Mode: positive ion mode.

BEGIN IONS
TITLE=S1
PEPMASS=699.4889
57.0707 44 C4H9+
59.0500 198 C3H7O+
71.0863 41 C5H11+
85.1018 31
89.0603 140 C4H9O2+
103.0758 119 C5H11O2+
133.0859 34
151.0966 36
227.2004 999 C14H27O2+
228.2038 160
END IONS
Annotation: [M+H]+ of C35H70O13; a weak lead is CCCCCCCCCCCC(=O)OCCOCCOCCOCCOCCOCCOCCOCCOCCOCCOCCOC or something close to it. tR 28.6 min.
Candidates for C35H70O13 [M+H]+, with the chance of each: 68% CCCCCCCCCCCC(=O)OCCOCCOCCOCCOCCOCCOCCOCCOCCOCCOCCOC; 32% other

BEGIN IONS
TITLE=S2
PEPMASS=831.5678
59.0500 363 C3H7O+
69.0343 47 C4H5O+
73.0292 72 C3H5O2+
81.0705 38
87.0447 103 C4H7O2+
89.0603 299 C4H9O2+
95.0861 39
101.0602 36
103.0758 153 C5H11O2+
105.0339 168 C7H5O+
113.0601 380 C6H9O2+
117.0914 36
133.0862 94
173.0599 54
227.2005 999 C14H27O2+
228.2039 145
END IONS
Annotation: [M+H]+ of C41H82O16; a weak lead is CCCCCCCCCCCC(=O)OCCOCCOCCOCCOCCOCCOCCOCCOCCOCCOCCOCCOCCOCCOC or something close to it. tR 28.7 min.
Candidates for C41H82O16 [M+H]+, with the chance of each: 61% CCCCCCCCCCCC(=O)OCCOCCOCCOCCOCCOCCOCCOCCOCCOCCOCCOCCOCCOCCOC; 39% other

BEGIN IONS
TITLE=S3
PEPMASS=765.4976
57.0343 80 C3H5O+
57.0707 128 C4H9+
59.0500 685 C3H7O+
69.0342 86 C4H5O+
71.0863 192 C5H11+
73.0291 135 C3H5O2+
85.1018 111 C6H13+
87.0446 293 C4H7O2+
89.0603 951 C4H9O2+
95.0860 78 C7H11+
103.0758 208 C5H11O2+
105.0339 366 C7H5O+
113.0600 665 C6H9O2+
117.0912 73 C6H13O2+
121.0651 75 C8H9O+
133.0860 299
173.0598 80
227.2004 672 C14H27O2+
228.2039 577
229.2065 260
247.2056 75
765.4957 999 C37H74NaO14+ precursor
END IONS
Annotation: [M+Na]+ of C37H74O14; a weak lead is CCCCCCCCCCCC(=O)OCCOCCOCCOCCOCCOCCOCCOCCOCCOCCOCCOCCOC or something close to it. This ion alone may not settle the call. tR 28.7 min.

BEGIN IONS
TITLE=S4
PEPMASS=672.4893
59.0500 199 C3H7O+
89.0604 33
103.0758 155 C5H11O2+
227.2005 999 C14H27O2+
228.2039 159
END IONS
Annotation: Likely CCCCCCCCCCCC(=O)OCCOCCOCCOCCOCCOCCOCCOCCOCCOCCOC or a close isomer (C33H66O12, [M+NH4]+). tR 28.7 min.
Candidates for C33H66O12 [M+NH4]+, with the chance of each: 71% CCCCCCCCCCCC(=O)OCCOCCOCCOCCOCCOCCOCCOCCOCCOCCOC; 29% other

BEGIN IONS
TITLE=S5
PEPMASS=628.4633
59.0500 209 C3H7O+
103.0758 147 C5H11O2+
227.2004 999 C14H27O2+
228.2038 166
END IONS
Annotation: [M+NH4]+ of C31H62O11; a weak lead is CCCCCCCCCCCC(=O)OCCOCCOCCOCCOCCOCCOCCOCCOCCOC or something close to it. tR 28.7 min.
Candidates for C31H62O11 [M+NH4]+, with the chance of each: 38% CCCCCCCCCCCC(=O)OCCOCCOCCOCCOCCOCCOCCOCCOCCOC; 62% other

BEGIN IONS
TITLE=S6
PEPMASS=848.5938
59.0500 271 C3H7O+
87.0446 35
89.0603 123 C4H9O2+
103.0758 167 C5H11O2+
105.0340 45 C7H5O+
113.0600 111 C6H9O2+
133.0860 35
227.2005 999 C14H27O2+
228.2039 150
END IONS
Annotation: Likely CCCCCCCCCCCC(=O)OCCOCCOCCOCCOCCOCCOCCOCCOCCOCCOCCOCCOCCOCCOC or a close isomer (C41H82O16, [M+NH4]+). tR 28.8 min.
Candidates for C41H82O16 [M+NH4]+, with the chance of each: 74% CCCCCCCCCCCC(=O)OCCOCCOCCOCCOCCOCCOCCOCCOCCOCCOCCOCCOCCOCCOC; 26% other

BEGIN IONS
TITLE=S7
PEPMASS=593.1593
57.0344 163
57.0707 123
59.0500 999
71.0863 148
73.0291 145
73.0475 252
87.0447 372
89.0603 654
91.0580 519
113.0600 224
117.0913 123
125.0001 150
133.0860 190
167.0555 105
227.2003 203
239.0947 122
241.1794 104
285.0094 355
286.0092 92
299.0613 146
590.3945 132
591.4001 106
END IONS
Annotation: Likely siloxane background ion. A better scan would help confirm this. tR 28.8 min.

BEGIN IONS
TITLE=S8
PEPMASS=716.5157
59.0500 231 C3H7O+
103.0758 163 C5H11O2+
227.2005 999 C14H27O2+
228.2038 150
END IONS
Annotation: [M+NH4]+ of C35H70O13; a weak lead is CCCCCCCCCCCC(=O)OCCOCCOCCOCCOCCOCCOCCOCCOCCOCCOCCOC or something close to it. tR 28.8 min.
Candidates for C35H70O13 [M+NH4]+, with the chance of each: 64% CCCCCCCCCCCC(=O)OCCOCCOCCOCCOCCOCCOCCOCCOCCOCCOCCOC; 36% other

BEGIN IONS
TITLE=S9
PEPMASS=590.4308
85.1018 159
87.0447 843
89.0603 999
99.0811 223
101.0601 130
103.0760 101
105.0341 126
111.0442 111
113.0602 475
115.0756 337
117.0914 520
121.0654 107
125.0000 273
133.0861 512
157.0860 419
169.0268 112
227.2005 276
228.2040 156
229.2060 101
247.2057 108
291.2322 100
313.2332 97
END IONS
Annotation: Low-mass fragments fit 89.0603 C4H9O2+, 87.0447 C4H7O2+, 85.1018 C6H13+. Possible markers: 89.0603 (polyethylene glycol unit). No formula scored well. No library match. tR 28.9 min.

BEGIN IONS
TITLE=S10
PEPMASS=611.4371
59.0500 146 C3H7O+
103.0758 101 C5H11O2+
227.2005 999 C14H27O2+
228.2038 170
END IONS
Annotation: Likely CCCCCCCCCCCC(=O)OCCOCCOCCOCCOCCOCCOCCOCCOCCOC or a close isomer (C31H62O11, [M+H]+). tR 28.9 min.
Candidates for C31H62O11 [M+H]+, with the chance of each: 71% CCCCCCCCCCCC(=O)OCCOCCOCCOCCOCCOCCOCCOCCOCCOC; 29% other

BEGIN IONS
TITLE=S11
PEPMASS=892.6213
67.0550 33
69.0342 108 C4H5O+
73.0291 147 C3H5O2+
73.0655 33
81.0705 54 C6H9+
87.0447 183 C4H7O2+
89.0603 608 C4H9O2+
95.0496 38
95.0861 56 C7H11+
101.0602 58 C5H9O2+
103.0759 163 C5H11O2+
105.0339 356 C7H5O+
113.0600 911 C6H9O2+
114.0633 69
117.0912 45 C6H13O2+
121.1014 34
133.0860 196
169.1010 36
173.0598 117
175.0754 49 C11H11O2+
227.2004 999 C14H27O2+
228.2038 135
END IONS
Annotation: [M+NH4]+ of C43H86O17; a weak lead is CCCCCCCCCCCC(=O)OCCOCCOCCOCCOCCOCCOCCOCCOCCOCCOCCOCCOCCOCCOCCOC or something close to it. tR 28.9 min.
Candidates for C43H86O17 [M+NH4]+, with the chance of each: 41% CCCCCCCCCCCC(=O)OCCOCCOCCOCCOCCOCCOCCOCCOCCOCCOCCOCCOCCOCCOCCOC; 59% other

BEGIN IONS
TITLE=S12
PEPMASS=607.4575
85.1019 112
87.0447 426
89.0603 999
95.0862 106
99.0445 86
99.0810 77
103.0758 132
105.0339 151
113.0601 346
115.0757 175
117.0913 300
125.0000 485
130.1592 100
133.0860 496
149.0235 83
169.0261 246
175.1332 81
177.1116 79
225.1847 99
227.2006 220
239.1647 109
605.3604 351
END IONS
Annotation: Low-mass fragments fit 130.1592 C8H20N+, 89.0603 C4H9O2+, 87.0447 C4H7O2+, 85.1019 C6H13+. Possible markers: 89.0603 (polyethylene glycol unit). No formula scored well. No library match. tR 28.9 min.

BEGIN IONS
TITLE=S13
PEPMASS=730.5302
57.0343 50 C3H5O+
57.0707 44 C4H9+
59.0499 458 C3H7O+
71.0863 45 C5H11+
73.0291 89 C3H5O2+
81.0704 62 C6H9+
87.0447 143 C4H7O2+
89.0603 475 C4H9O2+
95.0861 69 C7H11+
99.0444 46 C5H7O2+
103.0758 187 C5H11O2+
105.0338 75 C7H5O+
113.0600 187 C6H9O2+
117.0911 48 C6H13O2+
133.0860 122
171.1376 68 C10H19O2+
225.1848 78 C14H25O2+
227.2004 775 C14H27O2+
228.2039 135
241.1794 99 C14H25O3+
255.2316 999 C16H31O2+
256.2350 175
END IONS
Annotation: [M+NH4]+ of C36H72O13; a weak lead is CCCCCCCCCCCCCC(=O)OCCOCCOCCOCCOCCOCCOCCOCCOCCOCCOCCO or something close to it. tR 29.0 min.
Candidates for C36H72O13 [M+NH4]+, with the chance of each: 53% CCCCCCCCCCCCCC(=O)OCCOCCOCCOCCOCCOCCOCCOCCOCCOCCOCCO; 47% other

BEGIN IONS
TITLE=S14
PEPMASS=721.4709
57.0707 42 C4H9+
59.0499 237 C3H7O+
60.0533 29
71.0863 57 C5H11+
73.0291 25 C3H5O2+
85.1015 38 C6H13+
87.0446 69 C4H7O2+
89.0602 214 C4H9O2+
95.0859 20 C7H11+
103.0758 105 C5H11O2+
104.0791 27
105.0338 33 C7H5O+
113.0601 82 C6H9O2+
133.0861 65
149.0233 26
227.2003 398 C14H27O2+
228.2038 351
229.2064 166
230.2094 41
247.2055 25
521.2949 26 C23H46NaO11+
721.4694 999 C35H70NaO13+ precursor
END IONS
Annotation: [M+Na]+ of C35H70O13; a weak lead is CCCCCCCCCCCC(=O)OCCOCCOCCOCCOCCOCCOCCOCCOCCOCCOCCOC or something close to it. This ion alone may not settle the call. tR 29.0 min.

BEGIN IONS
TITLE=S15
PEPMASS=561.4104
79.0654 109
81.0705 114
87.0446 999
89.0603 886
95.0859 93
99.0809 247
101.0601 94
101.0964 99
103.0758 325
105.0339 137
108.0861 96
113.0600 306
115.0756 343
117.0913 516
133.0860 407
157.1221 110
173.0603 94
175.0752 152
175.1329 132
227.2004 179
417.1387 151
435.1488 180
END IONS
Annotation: Low-mass fragments fit 89.0603 C4H9O2+, 87.0446 C4H7O2+, 81.0705 C6H9+. Possible markers: 89.0603 (polyethylene glycol unit). Tentative formulas, best first: C29H57N2O8+ (score 0.13, explains 85%). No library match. tR 29.0 min.

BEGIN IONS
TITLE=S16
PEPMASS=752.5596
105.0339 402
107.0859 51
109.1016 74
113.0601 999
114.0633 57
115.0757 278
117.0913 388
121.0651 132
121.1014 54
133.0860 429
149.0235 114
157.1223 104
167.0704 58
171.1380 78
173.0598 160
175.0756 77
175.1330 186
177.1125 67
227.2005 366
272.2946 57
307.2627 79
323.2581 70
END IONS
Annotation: Tentative formulas, best first: C43H79NO7P+ (score 0.27, explains 97%). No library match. tR 29.0 min.

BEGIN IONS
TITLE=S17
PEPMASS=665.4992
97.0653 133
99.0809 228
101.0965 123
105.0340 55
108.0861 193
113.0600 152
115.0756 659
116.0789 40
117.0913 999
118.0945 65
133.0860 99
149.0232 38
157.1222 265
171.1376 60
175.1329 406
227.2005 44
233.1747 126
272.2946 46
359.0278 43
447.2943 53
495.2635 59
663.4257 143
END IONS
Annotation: Tentative formulas, best first: C39H69O8+ (score 0.37, explains 78%). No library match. tR 29.0 min.

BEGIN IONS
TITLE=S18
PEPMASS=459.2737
57.0707 150 C4H9+
59.0500 204 C3H7O+
71.0862 167 C5H11+
73.0291 167 C3H5O2+
85.1017 143 C6H13+
87.0446 62 C4H7O2+
89.0603 458 C4H9O2+
95.0858 31
98.9847 31
103.0758 62 C5H11O2+
113.0601 40
121.0650 41 C8H9O+
125.0000 306 C2H6O4P+
133.0859 120
169.0260 77 C4H10O5P+
227.1999 68 C14H27O2+
236.1487 34
457.3130 999
END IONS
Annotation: Tentative composition C20H44O9P+. tR 29.0 min.

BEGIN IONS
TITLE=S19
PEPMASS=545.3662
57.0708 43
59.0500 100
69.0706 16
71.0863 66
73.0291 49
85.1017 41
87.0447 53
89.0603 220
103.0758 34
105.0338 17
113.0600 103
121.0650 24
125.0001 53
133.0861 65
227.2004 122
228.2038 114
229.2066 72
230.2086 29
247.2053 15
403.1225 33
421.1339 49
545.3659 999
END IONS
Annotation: Low-mass fragments fit 89.0603 C4H9O2+, 87.0447 C4H7O2+, 85.1017 C6H13+, 73.0291 C3H5O2+, 71.0863 C5H11+, 69.0706 C5H9+, 59.0500 C3H7O+, 57.0708 C4H9+. Possible markers: 89.0603 (polyethylene glycol unit). No formula scored well. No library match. tR 29.0 min.

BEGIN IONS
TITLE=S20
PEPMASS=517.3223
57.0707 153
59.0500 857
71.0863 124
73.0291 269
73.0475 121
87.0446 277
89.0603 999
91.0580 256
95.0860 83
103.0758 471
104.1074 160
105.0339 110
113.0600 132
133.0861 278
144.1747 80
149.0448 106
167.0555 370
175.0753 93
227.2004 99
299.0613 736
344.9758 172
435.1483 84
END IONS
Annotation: Likely siloxane background ion. A better scan would help confirm this. tR 29.0 min.

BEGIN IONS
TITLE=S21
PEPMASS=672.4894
59.0499 209 C3H7O+
103.0758 160 C5H11O2+
227.2004 999 C14H27O2+
228.2038 167
END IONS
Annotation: Likely CCCCCCCCCCCC(=O)OCCOCCOCCOCCOCCOCCOCCOCCOCCOCCOC or a close isomer (C33H66O12, [M+NH4]+). tR 29.1 min.
Candidates for C33H66O12 [M+NH4]+, with the chance of each: 71% CCCCCCCCCCCC(=O)OCCOCCOCCOCCOCCOCCOCCOCCOCCOCCOC; 29% other

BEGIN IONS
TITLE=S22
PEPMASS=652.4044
57.0343 161 C3H5O+
57.0707 197 C4H9+
59.0500 999 C3H7O+
71.0863 229 C5H11+
73.0291 190 C3H5O2+
81.0705 118 C6H9+
85.1018 149 C6H13+
87.0446 397 C4H7O2+
88.1126 133 C5H14N+
89.0603 997
95.0861 100 C7H11+
105.0339 184 C7H5O+
107.0707 205 C4H11O3+
113.0600 461 C6H9O2+
117.0913 144 C6H13O2+
125.0000 309
130.1592 137 C8H20N+
133.0860 271
149.0233 422
169.0260 113
222.0183 113
227.2003 485 C14H27O2+
END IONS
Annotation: Tentative composition C35H58NO10+. tR 29.1 min.

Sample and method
Organism or sample type: Theonella swinhoei
Instrument: Q Exactive
Sample metadata: strain: yellow chemotype
Data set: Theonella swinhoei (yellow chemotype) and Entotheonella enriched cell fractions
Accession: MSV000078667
